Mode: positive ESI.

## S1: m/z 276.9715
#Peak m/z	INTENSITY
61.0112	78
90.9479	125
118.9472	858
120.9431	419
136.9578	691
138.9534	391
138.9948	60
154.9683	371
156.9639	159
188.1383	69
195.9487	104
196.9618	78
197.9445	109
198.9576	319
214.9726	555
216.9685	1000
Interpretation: Reads as inorganic or metal-containing ion. Estimated probability 0.80. RT = 0.3 min

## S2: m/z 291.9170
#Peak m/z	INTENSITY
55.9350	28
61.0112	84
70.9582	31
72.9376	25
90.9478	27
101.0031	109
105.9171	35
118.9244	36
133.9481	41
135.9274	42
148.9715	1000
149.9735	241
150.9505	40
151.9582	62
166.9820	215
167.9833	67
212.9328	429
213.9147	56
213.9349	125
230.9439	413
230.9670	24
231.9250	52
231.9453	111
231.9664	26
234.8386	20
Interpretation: Reads as inorganic or metal-containing ion. Estimated probability 0.80. RT = 0.3 min

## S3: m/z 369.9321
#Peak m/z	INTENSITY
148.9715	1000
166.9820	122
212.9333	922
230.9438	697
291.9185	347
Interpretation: Reads as inorganic or metal-containing ion. Estimated probability 0.80. RT = 0.3 min

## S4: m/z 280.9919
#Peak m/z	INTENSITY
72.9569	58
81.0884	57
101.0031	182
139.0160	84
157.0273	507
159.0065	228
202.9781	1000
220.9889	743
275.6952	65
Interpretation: Ranked ion formulas (unconfirmed): C10H10NaO4S2+, score 0.18. RT = 0.4 min

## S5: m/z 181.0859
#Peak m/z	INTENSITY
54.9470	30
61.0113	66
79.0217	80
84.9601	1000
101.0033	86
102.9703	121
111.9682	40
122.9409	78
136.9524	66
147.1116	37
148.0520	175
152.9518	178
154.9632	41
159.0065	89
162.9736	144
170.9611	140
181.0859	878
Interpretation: Best ion formula, uncertain: C10H13O3+. The call may need more than this one scan. Some main peaks are unassigned, so the spectrum may be mixed. RT = 1.4 min

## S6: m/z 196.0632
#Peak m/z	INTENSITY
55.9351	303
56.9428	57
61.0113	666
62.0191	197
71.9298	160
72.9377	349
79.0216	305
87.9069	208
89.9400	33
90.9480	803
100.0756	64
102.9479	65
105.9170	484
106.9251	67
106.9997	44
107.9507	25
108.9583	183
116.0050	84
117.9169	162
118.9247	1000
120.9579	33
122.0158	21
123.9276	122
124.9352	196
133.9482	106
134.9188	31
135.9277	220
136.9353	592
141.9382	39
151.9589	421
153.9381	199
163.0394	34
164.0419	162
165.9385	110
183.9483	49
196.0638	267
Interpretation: Best ion formula, uncertain: C6H14NO4S+. The call may need more than this one scan. Some main peaks are unassigned, so the spectrum may be mixed. RT = 1.5 min

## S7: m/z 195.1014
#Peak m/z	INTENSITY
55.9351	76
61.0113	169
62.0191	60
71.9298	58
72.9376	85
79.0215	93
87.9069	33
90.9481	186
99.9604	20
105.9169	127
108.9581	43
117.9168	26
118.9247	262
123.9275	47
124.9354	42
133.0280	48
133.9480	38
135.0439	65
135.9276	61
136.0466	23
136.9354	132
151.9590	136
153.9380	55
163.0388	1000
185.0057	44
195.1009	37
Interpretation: Composition C11H15O3+; not identified further. This ion alone may not settle the call. Some main peaks are unassigned, so the spectrum may be mixed. RT = 1.6 min

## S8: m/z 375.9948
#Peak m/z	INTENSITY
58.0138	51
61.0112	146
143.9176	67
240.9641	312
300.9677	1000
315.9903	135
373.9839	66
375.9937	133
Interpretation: Reads as inorganic or metal-containing ion. Estimated probability 0.80. RT = 1.7 min

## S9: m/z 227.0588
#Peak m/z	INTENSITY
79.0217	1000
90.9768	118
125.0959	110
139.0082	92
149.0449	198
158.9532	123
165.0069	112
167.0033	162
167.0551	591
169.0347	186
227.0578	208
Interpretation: Ranked ion formulas (unconfirmed): C7H15O6S+, score 0.26. RT = 1.7 min

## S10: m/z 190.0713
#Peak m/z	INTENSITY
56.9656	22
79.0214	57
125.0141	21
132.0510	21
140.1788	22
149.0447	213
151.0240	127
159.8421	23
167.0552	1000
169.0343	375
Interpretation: Reads as siloxane background ion. Estimated probability 0.95. RT = 1.7 min

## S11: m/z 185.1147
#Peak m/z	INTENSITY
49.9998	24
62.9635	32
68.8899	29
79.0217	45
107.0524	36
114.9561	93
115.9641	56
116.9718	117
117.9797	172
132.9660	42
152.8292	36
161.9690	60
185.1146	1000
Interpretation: Reads as inorganic or metal-containing ion. Estimated probability 0.80. RT = 1.7 min

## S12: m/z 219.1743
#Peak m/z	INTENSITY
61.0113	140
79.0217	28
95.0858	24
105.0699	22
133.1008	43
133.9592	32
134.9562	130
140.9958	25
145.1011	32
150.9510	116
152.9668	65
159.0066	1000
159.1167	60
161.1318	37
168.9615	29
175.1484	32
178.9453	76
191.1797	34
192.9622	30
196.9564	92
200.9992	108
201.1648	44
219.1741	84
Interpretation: Composition C15H23O+; not identified further. This ion alone may not settle the call. Some main peaks are unassigned, so the spectrum may be mixed. RT = 1.8 min

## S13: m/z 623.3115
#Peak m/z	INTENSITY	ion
50.0606	39
159.1042	52	C11H13N+•
190.0838	50
204.1021	59	C12H14NO2+
238.8254	51
281.1164	59	C18H17O3+
311.1499	87	C16H23O6+
312.1181	52
338.8973	54
353.0473	47
400.1905	102	C26H26NO3+
592.2731	109
623.3123	1000	C38H43N2O6+ (precursor)
Interpretation: [M+H]+ of C38H42N2O6, probably Cycleanine, COc1cc2c3c(c1OC)Oc1ccc(cc1)CC1c4c(cc(OC)c(OC)c4Oc4ccc(cc4)CC3N(C)CC2)CCN1C. Estimated probability 0.87. RT = 1.8 min.
Ranked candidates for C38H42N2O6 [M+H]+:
0.87 Cycleanine, COc1cc2c3c(c1OC)Oc1ccc(cc1)CC1c4c(cc(OC)c(OC)c4Oc4ccc(cc4)CC3N(C)CC2)CCN1C
0.04 COc1cc2c3c(c1OC)Oc1ccc(cc1)CC1c4cc(c(OC)c(OC)c4CCN1C)Oc1ccc(cc1)CC3N(C)CC2
0.09 other

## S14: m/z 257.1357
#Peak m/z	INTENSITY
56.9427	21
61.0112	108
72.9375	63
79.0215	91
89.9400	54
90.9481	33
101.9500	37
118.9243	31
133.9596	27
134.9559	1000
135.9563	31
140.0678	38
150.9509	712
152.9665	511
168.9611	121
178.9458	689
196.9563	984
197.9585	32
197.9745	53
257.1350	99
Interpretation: Reads as inorganic or metal-containing ion. Estimated probability 0.80. RT = 1.8 min

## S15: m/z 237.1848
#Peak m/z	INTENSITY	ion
52.8950	58
55.9351	88
61.0112	100
62.0190	85
72.9373	84
81.0703	187	C6H9+ (loss of C9H16O2)
83.0857	76	C6H11+ (loss of C9H14O2)
90.9482	146
90.9771	80
93.0701	100	C7H9+ (loss of C8H16O2)
95.0855	214	C7H11+ (loss of C8H14O2)
105.9170	144
107.0856	279	C8H11+ (loss of C7H14O2)
109.1011	222	C8H13+ (loss of C7H12O2)
117.9167	99
118.9247	134
121.1008	196	C9H13+ (loss of C6H12O2)
123.1166	110	C9H15+ (loss of C6H10O2)
133.9477	130
135.1161	145	C10H15+ (loss of C5H10O2)
136.9356	134
151.9591	261
156.1124	93
159.1161	92	C12H15+ (loss of C3H10O2)
161.1325	86	C12H17+ (loss of C3H8O2)
163.1118	119	C11H15O+ (loss of C4H10O)
181.1214	96	C11H17O2+ (loss of C4H8)
191.1795	98	C14H23+ (loss of CH2O2)
195.9485	302
201.1640	168	C15H21+ (loss of 2 H2O)
213.9223	94
213.9595	124
219.1739	261	C15H23O+ (loss of H2O)
237.1847	1000	C15H25O2+ (precursor)
Interpretation: C15H25O2+; most likely C15H24O2 as [M+H]+. No structure assigned. Estimated probability 0.89. RT = 1.8 min

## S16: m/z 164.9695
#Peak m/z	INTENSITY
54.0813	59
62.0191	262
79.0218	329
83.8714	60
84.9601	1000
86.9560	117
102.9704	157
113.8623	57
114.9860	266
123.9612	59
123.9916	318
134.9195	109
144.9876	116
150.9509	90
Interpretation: Reads as inorganic or metal-containing ion. A better scan would help confirm this. Estimated probability 0.78. RT = 1.9 min

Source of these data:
Acquired on: LTQ Orbitrap
Preparation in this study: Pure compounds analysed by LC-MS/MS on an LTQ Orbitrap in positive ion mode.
Study design: A set of pure natural compounds isolated from various plant species by a company, run as standards for MS/MS spectral library building. No experimental comparison is designed.
Method: LTQ Orbitrap, positive mode
Run type: standard
Material: pure plant-isolated natural compound
Title: MSMS-Chooser-[PF078-Stds-01]
Repository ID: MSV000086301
